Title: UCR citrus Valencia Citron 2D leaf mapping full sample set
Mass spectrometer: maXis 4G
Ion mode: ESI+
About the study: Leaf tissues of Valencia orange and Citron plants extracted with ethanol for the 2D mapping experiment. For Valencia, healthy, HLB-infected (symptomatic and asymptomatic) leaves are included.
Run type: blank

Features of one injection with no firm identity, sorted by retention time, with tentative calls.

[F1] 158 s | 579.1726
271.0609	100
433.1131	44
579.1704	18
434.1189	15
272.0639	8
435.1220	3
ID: [M+H]+ of C27H30O14; a weak lead is Isorhoifolin, CC1OC(OCC2OC(Oc3cc(O)c4c(=O)cc(-c5ccc(O)cc5)oc4c3)C(O)C(O)C2O)C(O)C(O)C1O or something close to it. (p = 0.68).
Annotated peaks: 271.0609 C15H11O5+ | 433.1131 C21H21O10+ (loss of C6H10O4) | 579.1704 C27H31O14+ (precursor)
Candidates for C27H30O14 [M+H]+, with the chance of each: Isorhoifolin, CC1OC(OCC2OC(Oc3cc(O)c4c(=O)cc(-c5ccc(O)cc5)oc4c3)C(O)C(O)C2O)C(O)C(O)C1O 0.68 | not listed 0.32

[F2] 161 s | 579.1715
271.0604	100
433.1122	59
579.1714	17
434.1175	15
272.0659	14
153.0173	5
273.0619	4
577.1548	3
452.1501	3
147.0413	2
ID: [M+H]+ of C27H30O14; a weak lead is Isorhoifolin, CC1OC(OCC2OC(Oc3cc(O)c4c(=O)cc(-c5ccc(O)cc5)oc4c3)C(O)C(O)C2O)C(O)C(O)C1O or something close to it. (p = 0.66).
Annotated peaks: 153.0173 C7H5O4+ | 271.0604 C15H11O5+ | 433.1122 C21H21O10+ (loss of C6H10O4) | 579.1714 C27H31O14+ (precursor)
Candidates for C27H30O14 [M+H]+, with the chance of each: Isorhoifolin, CC1OC(OCC2OC(Oc3cc(O)c4c(=O)cc(-c5ccc(O)cc5)oc4c3)C(O)C(O)C2O)C(O)C(O)C1O 0.66 | not listed 0.34

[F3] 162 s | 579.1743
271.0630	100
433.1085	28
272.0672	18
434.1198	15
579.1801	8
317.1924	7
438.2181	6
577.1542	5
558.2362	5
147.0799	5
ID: [M+H]+ of C27H30O14; a weak lead is Isorhoifolin, CC1OC(OCC2OC(Oc3cc(O)c4c(=O)cc(-c5ccc(O)cc5)oc4c3)C(O)C(O)C2O)C(O)C(O)C1O or something close to it. (p = 0.64).
Annotated peaks: 147.0799 C10H11O+ | 271.0630 C8H15O10+ | 433.1085 C21H21O10+ (loss of C6H10O4)
Candidates for C27H30O14 [M+H]+, with the chance of each: Isorhoifolin, CC1OC(OCC2OC(Oc3cc(O)c4c(=O)cc(-c5ccc(O)cc5)oc4c3)C(O)C(O)C2O)C(O)C(O)C1O 0.64 | not listed 0.36

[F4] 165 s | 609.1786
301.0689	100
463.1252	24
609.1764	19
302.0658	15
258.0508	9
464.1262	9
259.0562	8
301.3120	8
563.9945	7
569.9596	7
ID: [M+H]+ of C28H32O15; a weak lead is Diosmin, COc1ccc(-c2cc(=O)c3c(O)cc(OC4OC(COC5OC(C)C(O)C(O)C5O)C(O)C(O)C4O)cc3o2)cc1O or something close to it. (p = 0.68).
Annotated peaks: 301.0689 C16H13O6+ | 463.1252 C22H23O11+ (loss of C6H10O4) | 609.1764 C28H33O15+ (precursor)
Candidates for C28H32O15 [M+H]+, with the chance of each: Diosmin, COc1ccc(-c2cc(=O)c3c(O)cc(OC4OC(COC5OC(C)C(O)C(O)C5O)C(O)C(O)C4O)cc3o2)cc1O 0.10 | Cc1ccc(-c2oc3cc(O)cc(O)c3c(=O)c2OC2OC(COC3OC(C)C(O)C(O)C3O)C(O)C(O)C2O)cc1O 0.04 | COc1ccc(-c2cc(=O)c3c(O)c(OC4OC(COC5OC(C)C(O)C(O)C5O)C(O)C(O)C4O)c(O)cc3o2)cc1 0.04 | not listed 0.82

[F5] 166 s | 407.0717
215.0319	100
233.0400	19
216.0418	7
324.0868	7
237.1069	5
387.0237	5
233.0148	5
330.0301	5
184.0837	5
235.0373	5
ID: Best ion formula, uncertain: C17H20KO9+. This scan alone may not settle the call. (p = 0.70).
Annotated peaks: 233.0400 C7H14KO6+ (loss of C10H6O3)

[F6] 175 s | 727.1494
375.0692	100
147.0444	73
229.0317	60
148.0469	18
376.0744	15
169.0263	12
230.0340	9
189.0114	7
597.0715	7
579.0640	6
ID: Best ion formula, uncertain: C32H32NaO18+. (p = 0.84).
Annotated peaks: 147.0444 C9H7O2+ | 169.0263 C9H6NaO2+ | 579.0640 C24H19O17+ (loss of C8H13NaO)

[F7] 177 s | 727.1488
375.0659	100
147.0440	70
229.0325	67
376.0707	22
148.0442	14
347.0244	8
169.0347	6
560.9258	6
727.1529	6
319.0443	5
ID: Best ion formula, uncertain: C32H32NaO18+. (p = 0.84).
Annotated peaks: 147.0440 C9H7O2+ | 169.0347 C4H9O7+ | 319.0443 C15H11O8+ | 347.0244 C12H11O12+ | 727.1529 C32H32NaO18+ (precursor)

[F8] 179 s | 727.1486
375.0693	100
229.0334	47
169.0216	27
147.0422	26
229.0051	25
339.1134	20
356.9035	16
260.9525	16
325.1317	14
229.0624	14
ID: Best ion formula, uncertain: C32H32NaO18+. This scan alone may not settle the call. (p = 0.82).
Annotated peaks: 147.0422 C7H8NaO2+ | 229.0334 C9H9O7+

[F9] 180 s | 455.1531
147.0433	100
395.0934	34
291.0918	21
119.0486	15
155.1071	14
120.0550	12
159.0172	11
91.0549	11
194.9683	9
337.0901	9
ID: Best ion formula, uncertain: C21H27O11+. (p = 0.53).
Annotated peaks: 91.0549 C7H7+ | 119.0486 C8H7O+ | 147.0433 C9H7O2+ | 155.1071 C9H15O2+ | 291.0918 C8H19O11+ (loss of C13H8) | 337.0901 C16H17O8+ (loss of C5H10O3) | 395.0934 C18H19O10+ (loss of C3H8O)

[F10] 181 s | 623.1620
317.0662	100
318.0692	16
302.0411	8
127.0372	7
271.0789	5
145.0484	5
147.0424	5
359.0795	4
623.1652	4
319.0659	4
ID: [M+H]+ of C28H30O16; a weak lead is COc1cc(-c2oc3cc(O)cc(O)c3c(=O)c2OC2OC(COC(=O)CC(C)(O)CC(=O)O)C(O)C(O)C2O)ccc1O or something close to it. (p = 0.54).
Annotated peaks: 127.0372 C6H7O3+ | 145.0484 C6H9O4+ | 147.0424 C9H7O2+ | 271.0789 C12H15O7+ | 317.0662 C16H13O7+ | 359.0795 C11H19O13+ | 623.1652 C28H31O16+ (precursor)
Candidates for C28H30O16 [M+H]+, with the chance of each: COc1cc(-c2oc3cc(O)cc(O)c3c(=O)c2OC2OC(COC(=O)CC(C)(O)CC(=O)O)C(O)C(O)C2O)ccc1O 0.54 | not listed 0.46

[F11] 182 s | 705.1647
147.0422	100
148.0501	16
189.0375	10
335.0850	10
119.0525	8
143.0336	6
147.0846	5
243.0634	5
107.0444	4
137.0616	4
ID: Best ion formula, uncertain: C32H33O18+. This ion alone may not settle the call. Much of the strong signal is not assigned to this ion.

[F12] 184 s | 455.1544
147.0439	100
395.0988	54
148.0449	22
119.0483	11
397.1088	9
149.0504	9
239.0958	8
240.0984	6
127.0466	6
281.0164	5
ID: C21H27O11+; most likely C21H26O11 as [M+H]+. No structure assigned. This scan alone may not settle the call. (p = 0.91).
Annotated peaks: 119.0483 C8H7O+ | 147.0439 C9H7O2+ | 395.0988 C18H19O10+ (loss of C3H8O) | 397.1088 C18H21O10+ (loss of C3H6O)

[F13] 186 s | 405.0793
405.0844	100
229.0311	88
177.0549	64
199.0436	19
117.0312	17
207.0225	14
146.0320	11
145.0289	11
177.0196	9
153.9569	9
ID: Not annotated.

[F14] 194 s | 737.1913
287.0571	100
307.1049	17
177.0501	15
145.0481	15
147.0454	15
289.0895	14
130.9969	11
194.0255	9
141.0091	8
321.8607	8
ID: Best ion formula, uncertain: C33H37O19+.

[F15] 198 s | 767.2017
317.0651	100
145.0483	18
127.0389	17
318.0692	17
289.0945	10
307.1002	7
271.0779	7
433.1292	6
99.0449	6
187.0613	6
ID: C34H39O20+; most likely C34H38O20 as [M+H]+. No structure assigned. (p = 0.86).
Annotated peaks: 99.0449 C5H7O2+ | 127.0389 C6H7O3+ | 145.0483 C6H9O4+ | 307.1002 C12H19O9+ | 317.0651 C16H13O7+
Candidates for C34H38O20 [M+H]+, with the chance of each: COc1cc(-c2oc3cc(O)cc(O)c3c(=O)c2OC2OC(COC(=O)CC(C)(O)CC(=O)O)C(O)C(O)C2OC2OC(C)C(=O)C(O)C2O)ccc1O (in silico) 0.11 | not listed 0.89

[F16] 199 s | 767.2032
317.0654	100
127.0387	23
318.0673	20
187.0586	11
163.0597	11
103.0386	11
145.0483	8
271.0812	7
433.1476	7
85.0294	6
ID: C34H39O20+; most likely C34H38O20 as [M+H]+. No structure assigned. (p = 0.84).
Annotated peaks: 85.0294 C4H5O2+ | 103.0386 C4H7O3+ | 127.0387 C6H7O3+ | 145.0483 C6H9O4+ | 163.0597 C6H11O5+ | 187.0586 C8H11O5+ | 271.0812 C12H15O7+ | 317.0654 C16H13O7+ | 433.1476 C22H25O9+
Candidates for C34H38O20 [M+H]+, with the chance of each: COc1cc(-c2oc3cc(O)cc(O)c3c(=O)c2OC2OC(COC(=O)CC(C)(O)CC(=O)O)C(O)C(O)C2OC2OC(C)C(=O)C(O)C2O)ccc1O (in silico) 0.11 | not listed 0.89

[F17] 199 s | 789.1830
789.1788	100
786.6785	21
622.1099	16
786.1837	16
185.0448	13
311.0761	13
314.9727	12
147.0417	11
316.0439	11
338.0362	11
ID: C34H38NaO20+; most likely C34H38O20 as [M+Na]+. No structure assigned. This ion alone may not settle the call. (p = 0.81).
Annotated peaks: 147.0417 C7H8NaO2+ | 185.0448 C8H9O5+ | 311.0761 C14H15O8+ | 789.1788 C34H38NaO20+ (precursor)

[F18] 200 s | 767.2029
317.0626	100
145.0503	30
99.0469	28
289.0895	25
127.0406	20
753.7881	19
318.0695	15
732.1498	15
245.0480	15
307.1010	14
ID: Best ion formula, uncertain: C34H39O20+. (p = 0.80).
Annotated peaks: 145.0503 C6H9O4+ | 245.0480 C6H13O10+ | 289.0895 C12H17O8+ | 307.1010 C12H19O9+ | 317.0626 C16H13O7+

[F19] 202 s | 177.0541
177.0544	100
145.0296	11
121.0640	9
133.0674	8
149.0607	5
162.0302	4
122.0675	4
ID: Ion formula C10H9O3+; adduct and structure open. This scan alone may not settle the call.

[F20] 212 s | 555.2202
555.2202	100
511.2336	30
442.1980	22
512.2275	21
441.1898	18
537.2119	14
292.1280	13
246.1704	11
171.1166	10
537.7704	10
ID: Best ion formula, uncertain: C28H36NaO10+. (p = 0.55).
Annotated peaks: 171.1166 C13H15+ | 537.2119 C28H34NaO9+ (loss of H2O) | 555.2202 C28H36NaO10+ (precursor)

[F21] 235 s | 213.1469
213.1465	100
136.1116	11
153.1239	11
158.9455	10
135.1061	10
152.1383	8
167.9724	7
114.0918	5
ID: Best ion formula, uncertain: C12H21O3+. This scan alone may not settle the call.

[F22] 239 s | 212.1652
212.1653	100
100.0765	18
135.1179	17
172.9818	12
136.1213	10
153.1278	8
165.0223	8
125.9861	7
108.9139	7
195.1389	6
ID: Best ion formula, uncertain: C12H22NO2+.

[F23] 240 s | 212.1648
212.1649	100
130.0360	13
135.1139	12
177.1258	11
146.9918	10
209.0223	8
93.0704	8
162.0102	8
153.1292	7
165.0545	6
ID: Ion formula C12H22NO2+; adduct and structure open.

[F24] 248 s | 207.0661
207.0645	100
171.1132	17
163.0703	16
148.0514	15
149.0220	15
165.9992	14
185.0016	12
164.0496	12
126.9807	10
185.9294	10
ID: Ion formula C11H11O4+; adduct and structure open. This scan alone may not settle the call.

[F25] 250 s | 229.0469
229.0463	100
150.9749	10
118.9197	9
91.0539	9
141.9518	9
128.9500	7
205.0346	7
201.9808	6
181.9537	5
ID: Ion formula C11H10NaO4+; adduct and structure open. This ion alone may not settle the call.

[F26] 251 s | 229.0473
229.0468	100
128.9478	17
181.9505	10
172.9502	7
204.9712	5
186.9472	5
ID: Best ion formula, uncertain: C11H10NaO4+. This ion alone may not settle the call.

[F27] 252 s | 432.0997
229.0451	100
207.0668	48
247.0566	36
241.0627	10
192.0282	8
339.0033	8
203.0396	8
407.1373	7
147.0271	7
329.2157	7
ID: Not annotated.

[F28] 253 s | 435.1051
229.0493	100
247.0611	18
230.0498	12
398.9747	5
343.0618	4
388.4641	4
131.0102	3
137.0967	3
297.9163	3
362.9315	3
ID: Best ion formula, uncertain: C22H20NaO8+. (p = 0.69).
Annotated peaks: 229.0493 C13H9O4+ | 247.0611 C13H11O5+ (loss of C9H9NaO3) | 343.0618 C21H11O5+ (loss of CH9NaO3)

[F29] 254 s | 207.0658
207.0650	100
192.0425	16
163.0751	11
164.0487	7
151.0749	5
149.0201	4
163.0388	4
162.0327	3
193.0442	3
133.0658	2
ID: [M+H]+ of C11H10O4, probably Citropten, COc1cc(OC)c2ccc(=O)oc2c1. (p = 0.78).
Annotated peaks: 151.0749 C9H11O2+ (loss of C2O2) | 163.0388 C9H7O3+ (loss of C2H4O) | 163.0751 C10H11O2+ (loss of CO2) | 207.0650 C11H11O4+ (precursor)
Candidates for C11H10O4 [M+H]+, with the chance of each: Citropten, COc1cc(OC)c2ccc(=O)oc2c1 0.78 | not listed 0.22

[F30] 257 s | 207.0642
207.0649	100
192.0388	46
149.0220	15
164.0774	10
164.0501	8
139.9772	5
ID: C11H11O4+; most likely C11H10O4 as [M+H]+. No structure assigned.
